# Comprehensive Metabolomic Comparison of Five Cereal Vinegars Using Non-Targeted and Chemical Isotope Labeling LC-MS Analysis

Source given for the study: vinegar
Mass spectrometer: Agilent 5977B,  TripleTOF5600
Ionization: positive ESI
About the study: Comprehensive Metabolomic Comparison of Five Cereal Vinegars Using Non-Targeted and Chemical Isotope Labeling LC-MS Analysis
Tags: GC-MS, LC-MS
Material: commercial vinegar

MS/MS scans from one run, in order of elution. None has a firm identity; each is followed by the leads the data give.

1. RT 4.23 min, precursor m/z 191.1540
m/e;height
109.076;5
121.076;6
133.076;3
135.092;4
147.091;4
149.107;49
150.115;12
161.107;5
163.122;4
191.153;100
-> Mass differences fit C3H6 to 149.107. Likely formula C12H18N2 ([M+H]+, ion C12H19N2+).

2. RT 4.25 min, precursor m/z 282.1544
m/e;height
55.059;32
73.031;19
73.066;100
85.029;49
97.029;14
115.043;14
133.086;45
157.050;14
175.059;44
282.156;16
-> Fragments with one fitting formula: 97.029 C5H5O2+, 85.029 C4H5O2+. No confident formula. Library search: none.

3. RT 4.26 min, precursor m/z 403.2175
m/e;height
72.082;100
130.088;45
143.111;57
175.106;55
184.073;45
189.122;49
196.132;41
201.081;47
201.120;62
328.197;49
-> Fragments with one fitting formula: 130.088 C6H12NO2+, 72.082 C4H10N+. No confident formula. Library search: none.

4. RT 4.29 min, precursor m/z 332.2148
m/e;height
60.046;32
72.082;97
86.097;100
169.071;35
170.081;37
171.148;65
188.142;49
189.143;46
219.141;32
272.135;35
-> Tentative composition C15H30N3O5+. This scan alone may not settle the call.
Ranked candidates for C15H29N3O5 [M+H]+: Thr-Leu-Val, CC(C)CC(NC(=O)C(N)C(C)O)C(=O)NC(C(=O)O)C(C)C 9% | Thr-Ile-Val, CCC(C)C(NC(=O)C(N)C(C)O)C(=O)NC(C(=O)O)C(C)C 6% | not listed 85%

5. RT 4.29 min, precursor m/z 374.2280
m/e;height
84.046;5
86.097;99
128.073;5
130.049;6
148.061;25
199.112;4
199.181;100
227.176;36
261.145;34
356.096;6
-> Tentatively Ile-Leu-Glu, CCC(C)C(N)C(=O)NC(CC(C)C)C(=O)NC(CCC(=O)O)C(=O)O or a related isomer (C17H31N3O6, [M+H]+).
Ranked candidates for C17H31N3O6 [M+H]+: Ile-Ile-Glu, CCC(C)C(N)C(=O)NC(C(=O)NC(CCC(=O)O)C(=O)O)C(C)CC 6% | Leu-Leu-Glu, CC(C)CC(N)C(=O)NC(CC(C)C)C(=O)NC(CCC(=O)O)C(=O)O 6% | Ile-Leu-Glu, CCC(C)C(N)C(=O)NC(CC(C)C)C(=O)NC(CCC(=O)O)C(=O)O 5% | not listed 83%

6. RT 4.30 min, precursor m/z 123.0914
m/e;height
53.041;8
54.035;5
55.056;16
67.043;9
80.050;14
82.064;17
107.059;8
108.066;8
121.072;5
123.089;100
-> Fragments with one fitting formula: 108.066 C3H10NO3+, 80.050 C5H6N+, 54.035 C3H4N+. No confident formula. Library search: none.

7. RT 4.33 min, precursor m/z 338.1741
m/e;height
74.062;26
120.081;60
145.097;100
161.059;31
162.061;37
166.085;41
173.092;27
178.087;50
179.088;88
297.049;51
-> Fragments with one fitting formula: 120.081 C8H10N+. Often a marker: 120.081 (phenylalanine immonium); isomers are possible. No confident formula. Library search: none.

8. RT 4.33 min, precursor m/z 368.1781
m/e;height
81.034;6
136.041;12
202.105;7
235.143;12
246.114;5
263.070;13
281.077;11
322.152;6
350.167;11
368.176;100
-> No confident formula. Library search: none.

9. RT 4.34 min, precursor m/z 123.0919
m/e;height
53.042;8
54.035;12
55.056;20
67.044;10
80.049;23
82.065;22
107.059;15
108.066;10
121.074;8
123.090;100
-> Fragments with one fitting formula: 108.066 C3H10NO3+, 82.065 C5H8N+, 80.049 C5H6N+. No confident formula. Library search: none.

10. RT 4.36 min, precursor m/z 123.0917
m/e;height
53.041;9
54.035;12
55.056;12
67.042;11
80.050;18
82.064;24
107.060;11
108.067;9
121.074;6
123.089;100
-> Fragments with one fitting formula: 108.067 C3H10NO3+, 107.060 C6H7N2+, 80.050 C5H6N+, 54.035 C3H4N+. No confident formula. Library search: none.

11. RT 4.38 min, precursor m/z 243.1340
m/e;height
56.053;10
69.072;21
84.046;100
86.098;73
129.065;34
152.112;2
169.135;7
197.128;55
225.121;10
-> Likely formula C11H18N2O4 ([M+H]+, ion C11H19N2O4+).
Ranked candidates for C11H18N2O4 [M+H]+: 3-(5-butan-2-yl-3,6-dioxopiperazin-2-yl)propanoic acid, CCC(C)C1NC(=O)C(CCC(=O)O)NC1=O 4% | PyroglutamylIsoleucine, CCC(C)C(NC(=O)C1CCC(=O)N1)C(=O)O 4% | Pyroglutamylleucine, CC(C)CC(NC(=O)C1CCC(=O)N1)C(=O)O 4% | not listed 88%

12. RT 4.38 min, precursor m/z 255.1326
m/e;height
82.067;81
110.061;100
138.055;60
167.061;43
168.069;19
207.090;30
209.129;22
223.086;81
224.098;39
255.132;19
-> Mass differences fit CH2O2 to 209.129. No confident formula. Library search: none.

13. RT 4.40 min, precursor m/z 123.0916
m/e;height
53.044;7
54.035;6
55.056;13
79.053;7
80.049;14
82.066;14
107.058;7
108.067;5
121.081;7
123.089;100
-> Fragments with one fitting formula: 82.066 C5H8N+, 80.049 C5H6N+. No confident formula. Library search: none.

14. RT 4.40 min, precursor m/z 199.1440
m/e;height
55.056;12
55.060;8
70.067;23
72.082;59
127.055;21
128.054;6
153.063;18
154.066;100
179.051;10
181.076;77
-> Tentative composition C10H19N2O2+. This ion alone may not settle the call. Much of the strong signal is not assigned to this ion.

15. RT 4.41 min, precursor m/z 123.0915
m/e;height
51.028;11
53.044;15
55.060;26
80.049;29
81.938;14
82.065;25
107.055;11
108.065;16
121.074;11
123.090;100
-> Fragments with one fitting formula: 82.065 C5H8N+. No confident formula. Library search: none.

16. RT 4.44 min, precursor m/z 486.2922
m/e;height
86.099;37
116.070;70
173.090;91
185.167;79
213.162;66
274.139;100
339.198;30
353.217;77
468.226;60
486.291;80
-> Tentative composition C22H40N5O7+. This scan alone may not settle the call.

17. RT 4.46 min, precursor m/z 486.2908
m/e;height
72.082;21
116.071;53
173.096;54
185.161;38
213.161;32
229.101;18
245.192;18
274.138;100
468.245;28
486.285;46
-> Peaks explained: 274.138 C6H20N5O7+, 213.161 C11H21N2O2+, 173.096 C12H13O+, 116.071 C5H10NO2+. Tentative composition C22H40N5O7+.
Ranked candidates for C22H39N5O7 [M+H]+: CC(C)CC(NC(=O)C(N)C(C)C)C(=O)NCC(=O)NC(C(=O)N1CCCC1C(=O)O)C(C)O (in silico) 8% | CC(C)CC(NC(=O)C(N)C(C)C)C(=O)NC(C(=O)N1CCCC1C(=O)NCC(=O)O)C(C)O (in silico) 4% | not listed 88%

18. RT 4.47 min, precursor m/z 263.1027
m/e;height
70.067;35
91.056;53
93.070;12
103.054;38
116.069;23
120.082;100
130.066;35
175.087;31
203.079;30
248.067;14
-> Tentatively O=C(O)CC1NC(=O)C(Cc2ccccc2)NC1=O or a related isomer (C13H14N2O4, [M+H]+). Class: Carboxylic acids and derivatives. This scan alone may not settle the call.
Ranked candidates for C13H14N2O4 [M+H]+: O=C(O)CC1NC(=O)C(Cc2ccccc2)NC1=O 60% | 6-amino-3-benzyl-1,4-oxazocane-2,5,8-trione, NC1CC(=O)OC(=O)C(Cc2ccccc2)NC1=O 5% | not listed 35%

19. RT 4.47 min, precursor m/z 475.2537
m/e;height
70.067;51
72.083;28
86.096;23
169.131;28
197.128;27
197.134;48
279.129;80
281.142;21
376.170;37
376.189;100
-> Tentative composition C24H35N4O6+.
Ranked candidates for C24H34N4O6 [M+H]+: CC(C)C(N)C(=O)N1CCCC1C(=O)N1CCCC1C(=O)NC(Cc1ccc(O)cc1)C(=O)O (in silico) 8% | CC(C)C(N)C(=O)N1CCCC1C(=O)N1CC(O)CC1C(=O)NC(Cc1ccccc1)C(=O)O (in silico) 5% | not listed 87%

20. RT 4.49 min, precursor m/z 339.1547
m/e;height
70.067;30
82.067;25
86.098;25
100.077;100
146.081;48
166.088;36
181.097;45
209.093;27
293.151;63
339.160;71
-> Mass differences fit CH2O2 to 293.151. Candidate ion formulas, none certain: C16H23N2O6+ 0.79. The first would be C16H22N2O6 as [M+H]+. If C16H23N2O6+: main product ions: 293.151 C15H21N2O4+, 181.097 C9H13N2O2+, 146.081 C6H12NO3+, 100.077 C5H10NO+. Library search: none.

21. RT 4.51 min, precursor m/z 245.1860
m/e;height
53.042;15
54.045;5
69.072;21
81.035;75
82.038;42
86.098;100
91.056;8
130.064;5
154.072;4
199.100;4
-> Tentative composition C12H25N2O3+. This scan alone may not settle the call. Much of the strong signal is not assigned to this ion.

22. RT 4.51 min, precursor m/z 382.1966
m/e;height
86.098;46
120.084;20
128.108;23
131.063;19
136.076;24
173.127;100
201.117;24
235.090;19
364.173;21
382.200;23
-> Ion formula C18H28N3O6+; adduct and structure open. This scan alone may not settle the call.

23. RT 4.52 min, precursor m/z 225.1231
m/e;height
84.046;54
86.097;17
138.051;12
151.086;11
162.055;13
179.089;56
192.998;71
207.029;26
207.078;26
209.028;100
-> Tentative composition C11H17N2O3+. This scan alone may not settle the call. Much of the strong signal is not assigned to this ion.

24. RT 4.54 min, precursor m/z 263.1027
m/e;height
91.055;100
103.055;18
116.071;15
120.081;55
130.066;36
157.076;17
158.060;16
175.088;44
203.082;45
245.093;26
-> Mass differences fit H2O to 245.093, C2H4O2 to 203.082. Fragments: 245.093 C13H13N2O3+, 203.082 C11H11N2O2+, 175.088 C10H11N2O+, 130.066 C9H8N+, 120.081 C8H10N+, 91.055 C7H7+. Tentatively O=C(O)CC1NC(=O)C(Cc2ccccc2)NC1=O or a related isomer (C13H14N2O4, [M+H]+). Class: Carboxylic acids and derivatives.
Ranked candidates for C13H14N2O4 [M+H]+: O=C(O)CC1NC(=O)C(Cc2ccccc2)NC1=O 63% | 6-amino-3-benzyl-1,4-oxazocane-2,5,8-trione, NC1CC(=O)OC(=O)C(Cc2ccccc2)NC1=O 6% | not listed 31%

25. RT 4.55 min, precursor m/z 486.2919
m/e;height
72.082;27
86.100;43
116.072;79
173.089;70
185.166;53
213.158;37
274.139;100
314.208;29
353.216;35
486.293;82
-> Tentative composition C22H40N5O7+. This scan alone may not settle the call.

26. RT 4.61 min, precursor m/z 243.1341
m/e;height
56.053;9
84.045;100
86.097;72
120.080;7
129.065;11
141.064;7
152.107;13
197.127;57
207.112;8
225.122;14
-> Fragment formulas: 86.097 C5H12N+, 84.045 C4H6NO+. Likely formula C11H18N2O4 ([M+H]+, ion C11H19N2O4+). Class: Carboxylic acids and derivatives.
Ranked candidates for C11H18N2O4 [M+H]+: 3-(5-butan-2-yl-3,6-dioxopiperazin-2-yl)propanoic acid, CCC(C)C1NC(=O)C(CCC(=O)O)NC1=O 4% | PyroglutamylIsoleucine, CCC(C)C(NC(=O)C1CCC(=O)N1)C(=O)O 4% | Pyroglutamylleucine, CC(C)CC(NC(=O)C1CCC(=O)N1)C(=O)O 4% | not listed 88%

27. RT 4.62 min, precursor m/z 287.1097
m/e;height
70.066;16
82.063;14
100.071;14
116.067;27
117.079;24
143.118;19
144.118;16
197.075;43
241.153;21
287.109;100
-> Fragments with one fitting formula: 70.066 C4H8N+. Often a marker: 70.066 (proline immonium); isomers are possible. No confident formula. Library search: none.

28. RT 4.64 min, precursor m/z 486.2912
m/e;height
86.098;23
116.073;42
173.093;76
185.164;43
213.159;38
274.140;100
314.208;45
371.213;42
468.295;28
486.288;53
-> Fragments with one fitting formula: 86.098 C5H12N+. Often a marker: 86.098 (leucine or isoleucine immonium); isomers are possible. No confident formula. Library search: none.

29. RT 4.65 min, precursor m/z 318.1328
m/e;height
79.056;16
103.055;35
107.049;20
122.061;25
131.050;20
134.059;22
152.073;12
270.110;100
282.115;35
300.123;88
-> Mass differences fit H2O to 300.123. Fragments with one fitting formula: 103.055 C8H7+. No confident formula. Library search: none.

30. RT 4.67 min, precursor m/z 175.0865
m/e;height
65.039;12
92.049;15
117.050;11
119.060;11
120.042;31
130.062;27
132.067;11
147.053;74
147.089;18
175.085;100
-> Fragments with one fitting formula: 132.067 C5H10NO3+, 92.049 C6H6N+, 65.039 C5H5+. No confident formula. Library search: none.
